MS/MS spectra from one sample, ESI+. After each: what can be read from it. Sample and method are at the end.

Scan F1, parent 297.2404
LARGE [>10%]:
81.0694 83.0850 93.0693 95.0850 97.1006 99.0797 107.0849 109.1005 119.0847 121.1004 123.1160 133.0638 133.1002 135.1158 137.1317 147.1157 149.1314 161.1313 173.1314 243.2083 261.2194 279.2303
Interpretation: Small ions: 149.1314 C11H17+, 135.1158 C10H15+, 123.1160 C9H15+, 121.1004 C9H13+, 109.1005 C8H13+, 107.0849 C8H11+, 95.0850 C7H11+, 81.0694 C6H9+. Formula candidates: C16H34NaO3+ 0.34. Observed at 1.2 min. Energy setting: 27.

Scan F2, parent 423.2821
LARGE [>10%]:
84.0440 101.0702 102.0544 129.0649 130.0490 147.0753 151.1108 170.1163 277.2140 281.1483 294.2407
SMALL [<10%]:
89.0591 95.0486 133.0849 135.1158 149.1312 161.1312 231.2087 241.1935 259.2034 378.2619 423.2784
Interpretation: Small ions: 170.1163 C9H16NO2+, 151.1108 C10H15O+, 147.0753 C5H11N2O3+, 130.0490 C5H8NO3+, 129.0649 C5H9N2O2+, 102.0544 C4H8NO2+, 101.0702 C4H9N2O+, 84.0440 C4H6NO+. Possible markers: 84.0440 (glutamate or glutamine fragment). Observed at 1.2 min. Energy setting: 27.

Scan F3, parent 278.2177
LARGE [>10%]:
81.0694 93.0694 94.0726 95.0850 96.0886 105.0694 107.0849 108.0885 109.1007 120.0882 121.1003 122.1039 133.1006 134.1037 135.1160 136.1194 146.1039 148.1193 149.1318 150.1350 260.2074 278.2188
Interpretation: Unknown. Observed at 1.2 min. Energy setting: 27.

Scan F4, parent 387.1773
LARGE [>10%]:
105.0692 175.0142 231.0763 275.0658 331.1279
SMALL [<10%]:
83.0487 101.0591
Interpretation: Small ions: 105.0692 C8H9+, 83.0487 C5H7O+. Observed at 1.2 min. Energy setting: 27.

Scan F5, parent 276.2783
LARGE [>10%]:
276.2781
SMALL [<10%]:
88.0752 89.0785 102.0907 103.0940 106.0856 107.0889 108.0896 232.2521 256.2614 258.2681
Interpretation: Not annotated. Observed at 1.2 min. Energy setting: 27.

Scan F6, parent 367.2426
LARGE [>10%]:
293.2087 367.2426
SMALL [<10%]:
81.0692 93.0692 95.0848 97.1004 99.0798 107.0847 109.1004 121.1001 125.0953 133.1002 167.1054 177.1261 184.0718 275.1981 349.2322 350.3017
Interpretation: Small ions: 133.1002 C10H13+, 125.0953 C8H13O+, 109.1004 C8H13+, 107.0847 C8H11+, 99.0798 C6H11O+, 97.1004 C7H13+, 95.0848 C7H11+, 81.0692 C6H9+. Observed at 1.2 min. Energy setting: 27.

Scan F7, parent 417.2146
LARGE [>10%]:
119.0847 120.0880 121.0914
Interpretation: Small ions: 119.0847 C9H11+. Formula candidates: C19H34N2O6P+ 0.18. Observed at 1.2 min. Energy setting: 27.

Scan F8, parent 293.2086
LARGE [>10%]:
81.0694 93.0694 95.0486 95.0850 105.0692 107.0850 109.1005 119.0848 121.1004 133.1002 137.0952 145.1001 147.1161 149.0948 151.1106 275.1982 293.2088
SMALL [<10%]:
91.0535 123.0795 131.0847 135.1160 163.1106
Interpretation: Small ions: 151.1106 C10H15O+, 137.0952 C9H13O+, 133.1002 C10H13+, 109.1005 C8H13+, 107.0850 C8H11+, 95.0850 C7H11+, 93.0694 C7H9+, 81.0694 C6H9+. Observed at 1.2 min. Energy setting: 27.

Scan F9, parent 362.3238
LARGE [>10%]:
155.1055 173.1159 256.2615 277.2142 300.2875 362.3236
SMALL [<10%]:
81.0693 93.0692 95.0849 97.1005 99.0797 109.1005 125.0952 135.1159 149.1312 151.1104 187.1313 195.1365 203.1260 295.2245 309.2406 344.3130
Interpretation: Tentative composition C20H44NO4+. Observed at 1.2 min. Energy setting: 27.

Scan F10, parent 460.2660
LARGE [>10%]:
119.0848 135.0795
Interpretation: Small ions: 135.0795 C9H11O+, 119.0848 C9H11+. Observed at 1.2 min. Energy setting: 27.

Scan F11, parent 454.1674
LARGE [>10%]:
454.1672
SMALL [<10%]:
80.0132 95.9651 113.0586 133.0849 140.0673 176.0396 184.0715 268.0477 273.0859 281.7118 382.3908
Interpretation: Small ions: 133.0849 C6H13O3+, 80.0132 C4H2NO+. Possible markers: 133.0849 (polyethylene glycol unit). Observed at 1.2 min. Energy setting: 27.

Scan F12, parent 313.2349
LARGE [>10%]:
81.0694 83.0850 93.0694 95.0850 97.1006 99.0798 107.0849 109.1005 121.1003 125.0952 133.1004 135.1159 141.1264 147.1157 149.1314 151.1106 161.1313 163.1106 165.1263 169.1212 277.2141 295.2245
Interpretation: Small ions: 141.1264 C9H17O+, 135.1159 C10H15+, 121.1003 C9H13+, 109.1005 C8H13+, 107.0849 C8H11+, 99.0798 C6H11O+, 95.0850 C7H11+, 81.0694 C6H9+. Observed at 1.2 min. Energy setting: 27.

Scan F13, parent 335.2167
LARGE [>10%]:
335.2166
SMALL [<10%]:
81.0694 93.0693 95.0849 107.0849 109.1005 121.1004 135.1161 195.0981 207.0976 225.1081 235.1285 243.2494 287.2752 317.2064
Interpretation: Assigned ions: 225.1081 C10H18NaO4+, 81.0694 C6H9+. Tentative composition C18H32NaO4+. Observed at 1.3 min. Energy setting: 27.

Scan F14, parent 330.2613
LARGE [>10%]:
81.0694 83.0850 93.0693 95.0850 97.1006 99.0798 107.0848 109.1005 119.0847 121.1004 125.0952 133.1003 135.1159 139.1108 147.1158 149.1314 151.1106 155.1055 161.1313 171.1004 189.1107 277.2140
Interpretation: Small ions: 125.0952 C8H13O+, 121.1004 C9H13+, 109.1005 C8H13+, 107.0848 C8H11+, 97.1006 C7H13+, 95.0850 C7H11+, 93.0693 C7H9+, 81.0694 C6H9+. Observed at 1.3 min. Energy setting: 27.

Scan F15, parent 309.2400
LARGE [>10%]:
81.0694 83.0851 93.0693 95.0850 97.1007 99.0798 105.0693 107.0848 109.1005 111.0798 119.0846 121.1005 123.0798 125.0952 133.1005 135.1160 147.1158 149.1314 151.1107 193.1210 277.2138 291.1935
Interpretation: Small ions: 135.1160 C10H15+, 125.0952 C8H13O+, 121.1005 C9H13+, 111.0798 C7H11O+, 107.0848 C8H11+, 95.0850 C7H11+, 93.0693 C7H9+, 81.0694 C6H9+. Observed at 1.3 min. Energy setting: 27.

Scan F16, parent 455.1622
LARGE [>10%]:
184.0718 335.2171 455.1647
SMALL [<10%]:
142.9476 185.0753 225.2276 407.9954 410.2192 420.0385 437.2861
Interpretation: Formula candidates: C25H30F2KOS+ 0.10. Observed at 1.3 min. Energy setting: 27.

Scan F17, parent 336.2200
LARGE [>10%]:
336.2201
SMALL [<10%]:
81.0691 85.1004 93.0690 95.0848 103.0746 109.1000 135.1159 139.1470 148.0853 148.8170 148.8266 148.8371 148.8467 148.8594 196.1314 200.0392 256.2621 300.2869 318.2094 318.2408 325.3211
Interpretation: Precursor loses SO3 to 256.2621. Small ions: 139.1470 C10H19+, 135.1159 C10H15+, 109.1000 C8H13+, 103.0746 C5H11O2+, 95.0848 C7H11+, 93.0690 C7H9+, 85.1004 C6H13+, 81.0691 C6H9+. Observed at 1.3 min. Energy setting: 27.

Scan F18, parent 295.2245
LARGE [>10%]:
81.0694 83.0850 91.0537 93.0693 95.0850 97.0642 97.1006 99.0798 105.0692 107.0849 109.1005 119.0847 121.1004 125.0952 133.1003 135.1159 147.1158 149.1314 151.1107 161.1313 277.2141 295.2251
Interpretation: Peaks explained: 277.2141 C18H29O2+, 121.1004 C9H13+, 107.0849 C8H11+, 95.0850 C7H11+, 93.0693 C7H9+, 81.0694 C6H9+. Tentative composition C18H31O3+. Observed at 1.3 min. Energy setting: 27.

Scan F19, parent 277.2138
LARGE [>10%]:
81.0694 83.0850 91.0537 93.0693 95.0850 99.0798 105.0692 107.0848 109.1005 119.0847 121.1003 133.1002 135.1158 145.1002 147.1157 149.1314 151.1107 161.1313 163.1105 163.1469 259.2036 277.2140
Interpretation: Small ions: 149.1314 C11H17+, 135.1158 C10H15+, 133.1002 C10H13+, 121.1003 C9H13+, 107.0848 C8H11+, 95.0850 C7H11+, 93.0693 C7H9+, 81.0694 C6H9+. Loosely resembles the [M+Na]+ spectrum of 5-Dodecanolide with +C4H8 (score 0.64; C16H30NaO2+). Observed at 1.3 min. Energy setting: 27.

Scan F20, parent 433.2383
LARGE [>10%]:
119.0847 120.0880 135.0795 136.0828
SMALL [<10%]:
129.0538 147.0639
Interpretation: Small ions: 135.0795 C9H11O+, 119.0847 C9H11+. Observed at 1.3 min. Energy setting: 27.

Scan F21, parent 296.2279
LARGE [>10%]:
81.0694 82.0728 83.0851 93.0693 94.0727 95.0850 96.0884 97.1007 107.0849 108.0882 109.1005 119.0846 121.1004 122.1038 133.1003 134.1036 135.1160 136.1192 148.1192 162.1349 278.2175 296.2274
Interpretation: Small ions: 95.0850 C7H11+, 93.0693 C7H9+, 83.0851 C6H11+, 81.0694 C6H9+. Observed at 1.3 min. Energy setting: 27.

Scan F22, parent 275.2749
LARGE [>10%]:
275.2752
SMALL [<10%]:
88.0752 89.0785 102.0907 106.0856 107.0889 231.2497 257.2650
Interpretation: No annotation. Observed at 1.3 min. Energy setting: 27.

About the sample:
Organism: Helicoverpa armigera
Acquired on: Thermo Fusion Tribrid Orbitrap
Method: positive mode
Material: whole larvae
Treatment: artificial diet (control)
Time: late response (48 h)
Medium: artificial diet
Sample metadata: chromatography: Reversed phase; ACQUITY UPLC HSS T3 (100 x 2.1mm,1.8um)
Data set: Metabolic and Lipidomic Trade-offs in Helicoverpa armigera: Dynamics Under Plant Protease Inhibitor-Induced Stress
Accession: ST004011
